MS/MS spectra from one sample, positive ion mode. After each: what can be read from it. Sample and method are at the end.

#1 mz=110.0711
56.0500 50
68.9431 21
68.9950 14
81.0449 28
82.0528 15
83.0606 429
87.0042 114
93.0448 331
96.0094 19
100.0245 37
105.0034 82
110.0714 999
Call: C5H8N3+; most likely C5H7N3 as [M+H]+. No structure assigned. Estimated probability 0.88. Observed at 17 s.
Assigned peaks: 110.0714 = C5H8N3+ precursor; 93.0448 = C5H5N2+ loss of NH3; 83.0606 = C4H7N2+ loss of HCN; 81.0449 = C4H5N2+ loss of CH3N; 56.0500 = C3H6N+ loss of C2H2N2
Chance of each structure for C5H7N3 [M+H]+: 2-(1H-imidazol-5-yl)ethenamine, NC=Cc1cnc[nH]1: 7%; 3,4-diaminopyridine, N=c1cc[nH]cc1N: 4%; other: 89%

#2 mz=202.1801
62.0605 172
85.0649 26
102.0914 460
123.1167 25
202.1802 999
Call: Tentatively 4-Hydroxy-1-(2-hydroxyethyl)-2,2,6,6-tetramethylpiperidine, CC1(C)CC(O)CC(C)(C)N1CCO or a related isomer (C11H23NO2, [M+H]+). Likely class: Piperidines. Estimated probability 0.53. Observed at 21 s.
Assigned peaks: 202.1802 = C11H24NO2+ precursor; 123.1167 = C9H15+ loss of C2H9NO2; 102.0914 = C5H12NO+; 85.0649 = C5H9O+; 62.0605 = C2H8NO+
Chance of each structure for C11H23NO2 [M+H]+: 4-Hydroxy-1-(2-hydroxyethyl)-2,2,6,6-tetramethylpiperidine, CC1(C)CC(O)CC(C)(C)N1CCO: 39%; 1-(2-hydroxyethyl)-2,2,5,6-tetramethylpiperidin-4-ol, CC1C(O)CC(C)(C)N(CCO)C1C: 4%; 1-(2-hydroxyethyl)-2,2,5,5-tetramethylpiperidin-4-ol, CC1(C)CN(CCO)C(C)(C)CC1O: 4%; other: 53%

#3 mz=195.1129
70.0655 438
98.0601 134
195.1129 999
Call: Tentatively O=C1C2CCCN2C(=O)C2CCCN12 or a related isomer (C10H14N2O2, [M+H]+). Estimated probability 0.65. Observed at 42 s.
Assigned peaks: 195.1129 = C10H15N2O2+ precursor; 98.0601 = C5H8NO+ loss of C5H7NO; 70.0655 = C4H8N+
Chance of each structure for C10H14N2O2 [M+H]+: O=C1C2CCCN2C(=O)C2CCCN12: 65%; other: 35%

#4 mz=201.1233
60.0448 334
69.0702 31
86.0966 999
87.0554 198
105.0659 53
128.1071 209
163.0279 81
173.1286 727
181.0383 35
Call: C9H17N2O3+; most likely C9H16N2O3 as [M+H]+. No structure assigned. Estimated probability 0.85. Observed at 75 s.
Assigned peaks: 173.1286 = C8H17N2O2+ loss of CO; 128.1071 = C7H14NO+ loss of C2H3NO2; 105.0659 = C3H9N2O2+ loss of C6H8O; 87.0554 = C3H7N2O+; 86.0966 = C5H12N+; 60.0448 = C2H6NO+
Chance of each structure for C9H16N2O3 [M+H]+: Cyclo-(Ile-Ser), CCC(C)C1NC(=O)C(CO)NC1=O: 29%; CC(C)CC1N=C(O)C(CO)N=C1O: 19%; other: 52%

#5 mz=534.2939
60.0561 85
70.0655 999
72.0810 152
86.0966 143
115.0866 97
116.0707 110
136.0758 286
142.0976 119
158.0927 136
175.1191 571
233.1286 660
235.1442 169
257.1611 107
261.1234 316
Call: Small ions: 158.0927 C6H12N3O2+, 142.0976 C6H12N3O+, 136.0758 C8H10NO+, 116.0707 C5H10NO2+, 115.0866 C5H11N2O+, 86.0966 C5H12N+, 72.0810 C4H10N+, 70.0655 C4H8N+. Possible markers: 136.0758 (tyrosine immonium), 70.0655 (proline immonium). Observed at 147 s.

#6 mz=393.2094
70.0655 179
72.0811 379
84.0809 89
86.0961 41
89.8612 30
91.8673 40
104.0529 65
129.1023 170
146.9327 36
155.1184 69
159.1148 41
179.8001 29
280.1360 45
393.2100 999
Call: Small ions: 155.1184 C8H15N2O+, 129.1023 C6H13N2O+, 84.0809 C5H10N+, 72.0811 C4H10N+, 70.0655 C4H8N+. Possible markers: 84.0809 (lysine or pipecolate immonium), 70.0655 (proline immonium). Formula candidates: C14H29N6O7+ (score 0.42, explains 56%). Observed at 150 s.

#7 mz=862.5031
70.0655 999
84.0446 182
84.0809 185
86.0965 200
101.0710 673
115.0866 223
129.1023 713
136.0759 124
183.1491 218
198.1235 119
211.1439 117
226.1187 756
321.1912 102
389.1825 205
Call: Small ions: 136.0759 C8H10NO+, 129.1023 C6H13N2O+, 115.0866 C5H11N2O+, 101.0710 C4H9N2O+, 86.0965 C5H12N+, 84.0809 C5H10N+, 84.0446 C4H6NO+, 70.0655 C4H8N+. Possible markers: 86.0965 (leucine or isoleucine immonium), 84.0809 (lysine or pipecolate immonium), 84.0446 (glutamate or glutamine fragment). Observed at 165 s.

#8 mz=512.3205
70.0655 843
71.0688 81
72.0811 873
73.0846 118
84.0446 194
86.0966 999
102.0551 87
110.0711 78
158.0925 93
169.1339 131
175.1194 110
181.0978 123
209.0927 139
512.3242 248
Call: C23H42N7O6+; most likely C23H41N7O6 as [M+H]+. No structure assigned. This scan alone may not settle the call. Estimated probability 0.83. Observed at 171 s.
Assigned peaks: 512.3242 = C23H42N7O6+ precursor; 209.0927 = C10H13N2O3+; 181.0978 = C9H13N2O2+; 175.1194 = C6H15N4O2+; 169.1339 = C9H17N2O+; 158.0925 = C6H12N3O2+; 110.0711 = C5H8N3+; 102.0551 = C4H8NO2+; 86.0966 = C5H12N+; 84.0446 = C4H6NO+; 72.0811 = C4H10N+; 70.0655 = C4H8N+
Chance of each structure for C23H41N7O6 [M+H]+: CC(C)CC(NC(=O)C(CC(C)C)NC(=O)C1CCC(=O)N1)C(=O)NC(CCCNC(=N)N)C(=O)O (in silico): 6%; CCC(C)C(NC(=O)C1CCC(=O)N1)C(=O)NC(CC(C)C)C(=O)NC(CCCNC(=N)N)C(=O)O (in silico): 5%; other: 89%

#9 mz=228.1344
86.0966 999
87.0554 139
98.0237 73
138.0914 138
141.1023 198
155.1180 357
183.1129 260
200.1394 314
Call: Ion formula probably C10H18N3O3+. The call may need more than this one scan. Estimated probability 0.83. Observed at 191 s.
Assigned peaks: 200.1394 = C9H18N3O2+ loss of CO; 183.1129 = C9H15N2O2+ loss of CH3NO; 155.1180 = C8H15N2O+ loss of C2H3NO2; 141.1023 = C7H13N2O+ loss of C3H5NO2; 138.0914 = C8H12NO+ loss of C2H6N2O2; 98.0237 = C4H4NO2+; 87.0554 = C3H7N2O+; 86.0966 = C5H12N+

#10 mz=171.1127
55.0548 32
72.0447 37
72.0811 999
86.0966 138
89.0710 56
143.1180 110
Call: C8H15N2O2+; most likely C8H14N2O2 as [M+H]+. No structure assigned. Estimated probability 0.87. Observed at 193 s.
Assigned peaks: 143.1180 = C7H15N2O+ loss of CO; 89.0710 = C3H9N2O+ loss of C5H6O; 86.0966 = C5H12N+ loss of C3H3NO2; 72.0811 = C4H10N+ loss of C4H5NO2
Chance of each structure for C8H14N2O2 [M+H]+: 2-methyl-5-propan-2-yl-2,5-dihydropyrazine-3,6-diol, CC1N=C(O)C(C(C)C)N=C1O: 35%; other: 65%

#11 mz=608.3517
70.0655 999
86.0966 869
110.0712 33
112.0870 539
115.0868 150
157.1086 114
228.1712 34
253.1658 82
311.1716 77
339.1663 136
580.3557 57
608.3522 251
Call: Ion formula probably C27H46N9O7+. Estimated probability 0.67. Observed at 197 s.
Assigned peaks: 608.3522 = C27H46N9O7+ precursor; 580.3557 = C26H46N9O6+ loss of CO; 339.1663 = C15H23N4O5+; 311.1716 = C14H23N4O4+; 157.1086 = C6H13N4O+; 115.0868 = C5H11N2O+; 112.0870 = C5H10N3+; 86.0966 = C5H12N+; 70.0655 = C4H8N+

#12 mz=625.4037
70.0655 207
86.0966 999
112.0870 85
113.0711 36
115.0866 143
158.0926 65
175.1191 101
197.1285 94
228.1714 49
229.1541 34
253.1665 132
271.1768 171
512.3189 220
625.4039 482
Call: C29H53N8O7+; most likely C29H52N8O7 as [M+H]+. No structure assigned. Estimated probability 0.81. Observed at 224 s.
Assigned peaks: 625.4039 = C29H53N8O7+ precursor; 512.3189 = C23H42N7O6+; 271.1768 = C12H23N4O3+; 253.1665 = C12H21N4O2+; 228.1714 = C11H22N3O2+; 197.1285 = C10H17N2O2+; 175.1191 = C6H15N4O2+; 158.0926 = C6H12N3O2+; 115.0866 = C5H11N2O+; 112.0870 = C5H10N3+; 86.0966 = C5H12N+; 70.0655 = C4H8N+

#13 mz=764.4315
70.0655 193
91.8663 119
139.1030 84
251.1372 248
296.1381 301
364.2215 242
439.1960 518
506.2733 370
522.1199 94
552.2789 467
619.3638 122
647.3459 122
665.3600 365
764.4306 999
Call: Tentatively CCC(C)C(NC(=O)C(NC(=O)C1CCCN1C(=O)C(Cc1ccccc1)NC(=O)C1CCCN1C(=O)CN)C(C)CC)C(=O)NC(C(=O)O)C(C)C or a related isomer (C38H59N7O8, [M+Na]+). Estimated probability 0.52. Observed at 238 s.
Assigned peaks: 764.4306 = C38H59N7NaO8+ precursor; 647.3459 = C36H47N4O7+; 439.1960 = C21H28N4NaO5+; 296.1381 = C15H19N3NaO2+; 251.1372 = C11H20N2NaO3+; 70.0655 = C4H8N+
Chance of each structure for C38H59N7O8 [M+Na]+: CCC(C)C(NC(=O)C(NC(=O)C1CCCN1C(=O)C(Cc1ccccc1)NC(=O)C1CCCN1C(=O)CN)C(C)CC)C(=O)NC(C(=O)O)C(C)C: 34%; CCC(C)C(NC(=O)C1CCCN1C(=O)C(Cc1ccccc1)NC(=O)C1CCCN1C(=O)CN)C(=O)NC(CC(C)C)C(=O)NC(C(=O)O)C(C)C: 16%; other: 50%

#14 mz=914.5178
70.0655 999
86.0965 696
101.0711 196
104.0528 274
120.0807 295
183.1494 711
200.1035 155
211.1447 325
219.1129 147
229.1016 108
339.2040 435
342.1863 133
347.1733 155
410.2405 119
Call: Ion formula probably C45H72N9O9S+. This ion alone may not settle the call. Estimated probability 0.83. Observed at 257 s.
Assigned peaks: 347.1733 = C18H19N8+; 183.1494 = C10H19N2O+; 120.0807 = C8H10N+; 104.0528 = C4H10NS+; 101.0711 = C4H9N2O+; 86.0965 = C5H12N+; 70.0655 = C4H8N+

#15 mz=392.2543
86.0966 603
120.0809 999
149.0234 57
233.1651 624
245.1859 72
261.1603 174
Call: Tentatively Phe-Leu-Ile, CCC(C)C(NC(=O)C(CC(C)C)NC(=O)C(N)Cc1ccccc1)C(=O)O or a related isomer (C21H33N3O4, [M+H]+). Estimated probability 0.52. Observed at 260 s.
Assigned peaks: 261.1603 = C15H21N2O2+; 245.1859 = C12H25N2O3+; 233.1651 = C14H21N2O+; 149.0234 = C8H5O3+; 120.0809 = C8H10N+; 86.0966 = C5H12N+

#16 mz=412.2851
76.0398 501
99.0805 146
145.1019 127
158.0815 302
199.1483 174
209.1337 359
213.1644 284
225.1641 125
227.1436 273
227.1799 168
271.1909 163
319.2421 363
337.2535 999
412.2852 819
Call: C26H38NO3+; most likely C26H41NO5 as [M+H-2H2O]+. No structure assigned. Likely class: Steroids and steroid derivatives. Estimated probability 0.86. Observed at 272 s.
Assigned peaks: 412.2852 = C26H38NO3+ precursor; 337.2535 = C24H33O+ loss of C2H5NO2; 319.2421 = C24H31+ loss of C2H7NO3; 227.1799 = C17H23+; 227.1436 = C16H19O+; 225.1641 = C17H21+; 213.1644 = C16H21+; 209.1337 = C16H17+; 199.1483 = C15H19+; 158.0815 = C7H12NO3+; 145.1019 = C11H13+; 99.0805 = C6H11O+; 76.0398 = C2H6NO2+

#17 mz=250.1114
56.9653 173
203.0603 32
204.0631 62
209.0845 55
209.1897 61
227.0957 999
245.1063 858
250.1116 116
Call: Probably not a sample metabolite as such: calcium adduct ion, CaC12H20NO2+. Estimated probability 0.66. Observed at 340 s.

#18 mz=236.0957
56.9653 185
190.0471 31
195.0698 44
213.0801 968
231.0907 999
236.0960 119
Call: Probably not a sample metabolite as such: calcium adduct ion, CaC11H18NO2+. Estimated probability 0.65. Observed at 341 s.

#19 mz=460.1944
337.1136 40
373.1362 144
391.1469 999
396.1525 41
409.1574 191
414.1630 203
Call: Formula candidates: C17H35NO11P+ (score 0.10, explains 71%). Observed at 345 s.

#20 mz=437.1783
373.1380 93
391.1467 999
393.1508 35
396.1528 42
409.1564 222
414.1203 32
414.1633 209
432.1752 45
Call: Ion formula probably C20H30NaO9+. This ion alone may not settle the call. Much of the strong signal is not assigned to this ion. Observed at 345 s.

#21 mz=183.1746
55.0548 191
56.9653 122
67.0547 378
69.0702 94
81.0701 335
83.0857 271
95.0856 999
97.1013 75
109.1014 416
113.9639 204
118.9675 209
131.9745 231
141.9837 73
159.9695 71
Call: C12H23O+; most likely C12H22O as [M+H]+. No structure assigned. Estimated probability 0.71. Observed at 360 s.
Assigned peaks: 109.1014 = C8H13+ loss of C4H10O; 97.1013 = C7H13+ loss of C5H10O; 95.0856 = C7H11+ loss of C5H12O; 83.0857 = C6H11+; 81.0701 = C6H9+; 69.0702 = C5H9+; 67.0547 = C5H7+; 55.0548 = C4H7+

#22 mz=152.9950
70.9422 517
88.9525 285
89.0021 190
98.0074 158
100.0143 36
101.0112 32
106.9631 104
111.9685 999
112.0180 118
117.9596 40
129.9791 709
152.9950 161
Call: Likely inorganic or metal-containing ion. Estimated probability 0.80. Observed at 714 s.

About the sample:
Source given for the study: Bacteria
MS platform: Q Exactive
Strain: JB232
Title: Cheese culture extracts 20190516
